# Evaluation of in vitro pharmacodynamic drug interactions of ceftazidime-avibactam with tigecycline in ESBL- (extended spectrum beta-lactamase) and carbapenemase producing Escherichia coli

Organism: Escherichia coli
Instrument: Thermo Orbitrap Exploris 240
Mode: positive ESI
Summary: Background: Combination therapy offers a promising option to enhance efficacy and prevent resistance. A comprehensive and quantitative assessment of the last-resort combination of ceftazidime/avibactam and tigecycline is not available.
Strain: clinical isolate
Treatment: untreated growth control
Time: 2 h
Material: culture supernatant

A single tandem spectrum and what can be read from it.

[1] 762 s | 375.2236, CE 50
54.073(6%),60.926(6%),69.070(9%) (C5H9+),70.065(11%) (C4H8N+),84.081(100%) (C5H10N+),85.084(36%),86.096(60%) (C5H12N+),87.100(20%),129.102(42%) (C6H13N2O+),130.086(32%) (C6H12NO2+),130.106(23%),131.090(14%),147.112(16%) (C6H15N2O2+),148.116(8%),227.121(7%),246.118(6%),262.140(15%) (C10H20N3O5+),263.144(30%)
ID: Ion C16H31N4O6+, likely [M+H]+ of C16H30N4O6; structure open. Likely class: Polypeptides. (p = 1.00).
Structure candidates for C16H30N4O6 [M+H]+, most likely first: isoleucylaspartyllysine, CCC(C)C(N)C(=O)NC(CC(=O)O)C(=O)NC(CCCCN)C(=O)O: 0.30 | leucylaspartyllysine, CC(C)CC(N)C(=O)NC(CC(=O)O)C(=O)NC(CCCCN)C(=O)O: 0.03 | none of these: 0.67
